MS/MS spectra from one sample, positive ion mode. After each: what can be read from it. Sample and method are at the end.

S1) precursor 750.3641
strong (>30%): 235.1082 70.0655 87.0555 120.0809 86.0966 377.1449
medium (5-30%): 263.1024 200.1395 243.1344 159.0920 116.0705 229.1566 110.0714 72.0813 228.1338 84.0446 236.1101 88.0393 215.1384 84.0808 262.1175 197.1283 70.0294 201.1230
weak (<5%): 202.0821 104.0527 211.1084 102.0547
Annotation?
Small ions: 116.0705 C5H10NO2+, 88.0393 C3H6NO2+, 87.0555 C3H7N2O+, 86.0966 C5H12N+, 84.0808 C5H10N+, 84.0446 C4H6NO+, 72.0813 C4H10N+, 70.0655 C4H8N+, 70.0294 C3H4NO+. Possible markers: 86.0966 (leucine or isoleucine immonium), 70.0655 (proline immonium). tR 183 s.

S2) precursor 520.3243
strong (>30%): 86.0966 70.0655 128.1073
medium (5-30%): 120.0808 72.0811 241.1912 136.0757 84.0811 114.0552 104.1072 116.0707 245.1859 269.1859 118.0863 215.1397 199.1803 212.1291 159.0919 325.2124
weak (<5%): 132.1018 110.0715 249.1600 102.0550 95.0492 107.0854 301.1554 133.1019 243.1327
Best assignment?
Small ions: 118.0863 C5H12NO2+, 116.0707 C5H10NO2+, 114.0552 C5H8NO2+, 104.1072 C5H14NO+, 86.0966 C5H12N+, 84.0811 C5H10N+, 72.0811 C4H10N+, 70.0655 C4H8N+. Possible markers: 86.0966 (leucine or isoleucine immonium), 70.0655 (proline immonium). tR 183 s.

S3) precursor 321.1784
strong (>30%): 168.1021 [C9H14NO2+ loss of C8H11NO2] 150.0915 [C9H12NO+ loss of C8H13NO3] 178.0864 [C10H12NO2+ loss of C7H13NO2] 108.0808 [C7H10N+] 126.0915 [C7H12NO+ loss of C10H13NO3] 275.1753 [C16H23N2O2+ loss of CH2O2] 196.0969 [C10H14NO3+ loss of C7H11NO]
medium (5-30%): 303.1693 [C17H23N2O3+ loss of H2O] 83.0858 [C6H11+] 151.0757 [C9H11O2+ loss of C8H14N2O2] 120.0809 136.0757 [C8H10NO+ loss of C9H15NO3] 86.0966 [C5H12N+] 304.2630 169.1055 321.1776 [C17H25N2O4+ (precursor)] 128.1072 [C7H14NO+ loss of C10H11NO3] 55.0549 [C4H7+] 166.0866 [C9H12NO2+ loss of C8H13NO2] 293.1857 [C16H25N2O3+ loss of CO] 70.0655 [C4H8N+] 151.0949 179.0899 276.1784 247.1335 [C15H19O3+ loss of C2H6N2O] 81.0701 [C6H9+] 134.0966 [C9H12N+ loss of C8H13NO4] 233.1653 [C14H21N2O+ loss of C3H4O3]
Best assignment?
Ion C17H25N2O4+, likely [M+H]+ of C17H24N2O4; structure open. tR 189 s.

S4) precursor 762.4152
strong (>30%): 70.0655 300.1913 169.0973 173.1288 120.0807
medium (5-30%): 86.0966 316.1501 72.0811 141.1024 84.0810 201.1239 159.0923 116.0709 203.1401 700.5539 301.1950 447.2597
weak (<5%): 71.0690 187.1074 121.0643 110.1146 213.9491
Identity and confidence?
Small ions: 116.0709 C5H10NO2+, 86.0966 C5H12N+, 84.0810 C5H10N+, 72.0811 C4H10N+, 70.0655 C4H8N+. Possible markers: 86.0966 (leucine or isoleucine immonium), 70.0655 (proline immonium). tR 191 s.

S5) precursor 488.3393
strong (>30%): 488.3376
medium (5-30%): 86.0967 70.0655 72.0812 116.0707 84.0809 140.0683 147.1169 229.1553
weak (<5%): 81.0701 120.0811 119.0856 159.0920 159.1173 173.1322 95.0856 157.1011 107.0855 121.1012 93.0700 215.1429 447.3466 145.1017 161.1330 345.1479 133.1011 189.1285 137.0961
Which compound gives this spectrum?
Small ions: 161.1330 C12H17+, 159.1173 C12H15+, 157.1011 C12H13+, 147.1169 C11H15+, 145.1017 C11H13+, 133.1011 C10H13+, 121.1012 C9H13+, 119.0856 C9H11+, 116.0707 C5H10NO2+, 107.0855 C8H11+, 95.0856 C7H11+, 93.0700 C7H9+, 86.0967 C5H12N+, 84.0809 C5H10N+, 81.0701 C6H9+, 72.0812 C4H10N+, 70.0655 C4H8N+. Possible markers: 86.0967 (leucine or isoleucine immonium), 84.0809 (lysine or pipecolate immonium), 70.0655 (proline immonium). tR 194 s.

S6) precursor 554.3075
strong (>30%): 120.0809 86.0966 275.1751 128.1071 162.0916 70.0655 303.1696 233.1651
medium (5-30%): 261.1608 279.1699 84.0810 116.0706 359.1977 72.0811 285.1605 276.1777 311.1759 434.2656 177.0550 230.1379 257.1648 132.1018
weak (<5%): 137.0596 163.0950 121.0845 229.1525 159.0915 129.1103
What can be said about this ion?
Small ions: 116.0706 C5H10NO2+, 86.0966 C5H12N+, 84.0810 C5H10N+, 72.0811 C4H10N+, 70.0655 C4H8N+. Possible markers: 86.0966 (leucine or isoleucine immonium), 84.0810 (lysine or pipecolate immonium), 70.0655 (proline immonium). tR 194 s.

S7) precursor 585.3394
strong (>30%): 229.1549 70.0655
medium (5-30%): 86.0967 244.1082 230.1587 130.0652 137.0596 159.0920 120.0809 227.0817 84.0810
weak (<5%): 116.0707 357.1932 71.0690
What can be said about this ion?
Small ions: 130.0652 C9H8N+, 86.0967 C5H12N+, 84.0810 C5H10N+, 70.0655 C4H8N+. Possible markers: 86.0967 (leucine or isoleucine immonium), 70.0655 (proline immonium). tR 198 s.

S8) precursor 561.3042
strong (>30%): 561.3045 [C30H42N4NaO5+ (precursor)] 70.0656 [C4H8N+] 301.1526 86.0967 [C5H12N+] 414.2354 [C21H33N3NaO4+ loss of C9H9NO] 159.0920 [C10H11N2+]
medium (5-30%): 263.1387 368.2322 110.0714 [C5H8N3+] 84.0810 [C5H10N+] 188.0687 [C9H11NNaO2+] 120.0807 72.0811 [C4H10N+] 116.0707 [C5H10NO2+] 142.0630 [C8H9NNa+] 415.2381 447.3521 132.0807 [C9H10N+] 137.0593 [C8H9O2+] 282.1561 [C15H21N3NaO+] 215.1394 255.1496 [C16H19N2O+] 81.0701 [C6H9+] 270.1214 [C13H17N3NaO2+] 415.0278 328.2826 130.0656 [C9H8N+] 163.1116 [C11H15O+]
What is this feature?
Tentative composition C30H42N4NaO5+. tR 204 s.

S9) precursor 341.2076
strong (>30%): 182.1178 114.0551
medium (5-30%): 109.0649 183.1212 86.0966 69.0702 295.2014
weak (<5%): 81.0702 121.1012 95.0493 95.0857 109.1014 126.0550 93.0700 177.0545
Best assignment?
Tentative composition C20H30NaO3+. Another ion of the same compound would help confirm this. Much of the strong signal is not assigned to this ion. tR 209 s.

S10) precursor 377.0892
strong (>30%): 281.1004 [C13H14N4NaO2+ loss of CH4O3S] 72.0812 [C4H10N+] 81.0703 [C6H9+] 107.0858 [C8H11+] 95.0856 [C7H11+] 222.0577 93.0701 [C7H9+]
medium (5-30%): 345.0640 [C13H14N4NaO4S+ loss of CH4O] 109.1015 [C8H13+] 121.1015 [C9H13+] 70.0656 [C4H8N+] 359.2696 67.0548 [C5H7+] 149.1318 [C11H17+] 86.0968 [C5H12N+] 84.0808 [C5H10N+] 282.1024 119.0858 [C9H11+] 105.0701 [C8H9+] 251.2010 253.1593 123.1172 [C9H15+] 95.0495 [C6H7O+] 97.1013 [C7H13+] 69.0704 [C5H9+] 116.0708 [C5H10NO2+] 342.2410 359.2243
Identity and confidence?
Ion C14H18N4NaO5S+, likely [M+Na]+ of C14H18N4O5S; structure open. Another ion of the same compound would help confirm this. tR 214 s.

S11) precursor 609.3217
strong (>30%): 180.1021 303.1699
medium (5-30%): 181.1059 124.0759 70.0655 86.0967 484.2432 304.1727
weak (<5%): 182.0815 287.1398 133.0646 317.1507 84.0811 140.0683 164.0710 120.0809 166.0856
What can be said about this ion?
Small ions: 86.0967 C5H12N+, 70.0655 C4H8N+. tR 220 s.

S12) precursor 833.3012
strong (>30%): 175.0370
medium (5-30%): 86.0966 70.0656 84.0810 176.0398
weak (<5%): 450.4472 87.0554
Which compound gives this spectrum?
Small ions: 86.0966 C5H12N+, 84.0810 C5H10N+, 70.0656 C4H8N+. tR 227 s.

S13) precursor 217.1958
strong (>30%): 217.1955 [C16H25+ (precursor)] 72.0811 121.1013 [C9H13+ loss of C7H12]
medium (5-30%): 135.1168 [C10H15+ loss of C6H10] 155.0707 173.0813 147.1170 [C11H15+ loss of C5H10] 95.0856 [C7H11+ loss of C9H14] 133.1012 [C10H13+ loss of C6H12] 111.0440 119.0856 [C9H11+ loss of C7H14] 81.0700 [C6H9+ loss of C10H16] 161.1328 [C12H17+ loss of C4H8] 93.0701 [C7H9+ loss of C9H16] 175.1486 [C13H19+ loss of C3H6] 55.0547 [C4H7+ loss of C12H18] 107.0855 [C8H11+ loss of C8H14] 69.0703 [C5H9+ loss of C11H16] 57.0704 [C4H9+ loss of C12H16] 91.0542 [C7H7+ loss of C9H18] 153.0678 109.1013 [C8H13+ loss of C8H12] 177.0072 105.0701 [C8H9+ loss of C8H16] 123.0243 56.9652
weak (<5%): 83.0859 [C6H11+ loss of C10H14] 195.0862
Annotation?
Composition C16H25+; not identified further. tR 237 s.

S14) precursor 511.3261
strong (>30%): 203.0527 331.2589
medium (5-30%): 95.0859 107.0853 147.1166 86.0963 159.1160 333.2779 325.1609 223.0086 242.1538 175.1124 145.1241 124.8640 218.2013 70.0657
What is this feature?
Small ions: 147.1166 C11H15+, 107.0853 C8H11+, 95.0859 C7H11+, 86.0963 C5H12N+, 70.0657 C4H8N+. tR 241 s.

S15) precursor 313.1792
strong (>30%): 313.1794 [C20H25O3+ (precursor)] 159.0807 [C11H11O+ loss of C9H14O2]
medium (5-30%): 185.0963 [C13H13O+ loss of C7H12O2] 160.0840 267.1742 [C19H23O+ loss of CH2O2] 157.1015 [C12H13+ loss of C8H12O3]
weak (<5%): 252.1509 145.0649 [C10H9O+ loss of C10H16O2] 186.0997 211.1124 [C15H15O+ loss of C5H10O2] 95.0857 [C7H11+] 197.0966 81.0701 107.0857 121.1015 268.1770 109.1015 277.2162 93.0701 145.1013 67.0546 161.0962 131.0857
Annotation?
Ion C20H25O3+, likely [M+H]+ of C20H24O3; structure open. tR 241 s.
Possible structures (probability): C=C(C)c1ccc2c(c1)C(=O)CC1C(C)(C(=O)O)CCCC21C as [M+H]+ (in silico) (0.09); 15-Hydroxy-7-oxodehydroabietic acid, CC(C)(O)c1ccc2c(c1)C(=O)CC1C(C)(C(=O)O)CCCC21C as [M+H-H2O]+ (0.08); other (0.83)

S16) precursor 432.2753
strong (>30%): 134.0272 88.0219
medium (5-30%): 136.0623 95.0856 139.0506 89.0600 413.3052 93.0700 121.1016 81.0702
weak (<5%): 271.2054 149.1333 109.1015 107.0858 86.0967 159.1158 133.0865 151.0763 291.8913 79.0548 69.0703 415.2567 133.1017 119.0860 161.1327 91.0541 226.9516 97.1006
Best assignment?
Small ions: 121.1016 C9H13+, 95.0856 C7H11+, 93.0700 C7H9+, 89.0600 C4H9O2+, 81.0702 C6H9+. tR 247 s.

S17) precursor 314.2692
strong (>30%): 149.0600 95.0857 [C7H11+]
medium (5-30%): 81.0702 [C6H9+] 187.0756 109.1013 [C8H13+] 279.2321 [C18H31O2+ loss of H2O + NH3] 67.0546 [C5H7+] 105.0338 [C7H5O+] 121.1013 [C9H13+ loss of C9H23NO3] 107.0858 [C8H11+] 135.1171 [C10H15+ loss of C8H21NO3] 261.2214 [C18H29O+ loss of 2 H2O + NH3] 93.0701 [C7H9+] 123.1169 [C9H15+ loss of C9H21NO3] 69.0703 [C5H9+] 133.1012 [C10H13+ loss of C8H23NO3] 147.1172 [C11H15+ loss of C7H21NO3] 314.2695 [C18H36NO3+ (precursor)] 295.2265 71.0859 [C5H11+] 173.1175 [C9H17O3+ loss of C9H19N] 97.1015 [C7H13+] 83.0858 [C6H11+] 161.1333 [C12H17+ loss of C6H19NO3] 296.2584 [C18H34NO2+ loss of H2O] 277.2163 119.0857 [C9H11+ loss of C9H25NO3]
weak (<5%): 243.2124 [C18H27+ loss of H9NO3]
Annotation?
Composition C18H36NO3+; not identified further. tR 249 s.

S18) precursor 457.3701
strong (>30%): 95.0857 [C7H11+] 344.2596 109.1014 [C8H13+] 121.1013 [C9H13+] 107.0857 [C8H11+] 133.1014 [C10H13+] 81.0702 [C6H9+] 147.1172 [C11H15+] 135.1168 [C10H15+] 119.0857 [C9H11+] 159.1168 [C12H15+] 161.1329 [C12H17+] 175.1484 [C13H19+] 149.1326 [C11H17+] 173.1326 [C13H17+] 145.1013 [C11H13+] 177.1642 [C13H21+] 201.1639 [C15H21+] 189.1639 [C14H21+]
medium (5-30%): 93.0699 [C7H9+] 187.1488 [C14H19+] 123.1168 [C9H15+] 67.0547 [C5H7+] 105.0698 [C8H9+] 163.1492 [C12H19+] 362.2693 215.1793 [C16H23+] 203.1795 [C15H23+]
Which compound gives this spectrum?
Tentative composition C30H49O3+. tR 251 s.

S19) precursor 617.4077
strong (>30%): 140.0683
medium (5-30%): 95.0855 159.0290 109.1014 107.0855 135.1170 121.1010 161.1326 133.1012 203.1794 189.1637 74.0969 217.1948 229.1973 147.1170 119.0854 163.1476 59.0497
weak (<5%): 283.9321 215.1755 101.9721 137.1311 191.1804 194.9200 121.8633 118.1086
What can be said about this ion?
Composition C36H57O8+; not identified further. A better scan would help confirm this. Much of the strong signal is not assigned to this ion. tR 268 s.

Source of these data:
Species: Mus musculus
MS platform: Q Exactive
Strain: C57BL/6N
Method: C18 UHPLC, Q Exactive, positive mode
Material: feces
Study: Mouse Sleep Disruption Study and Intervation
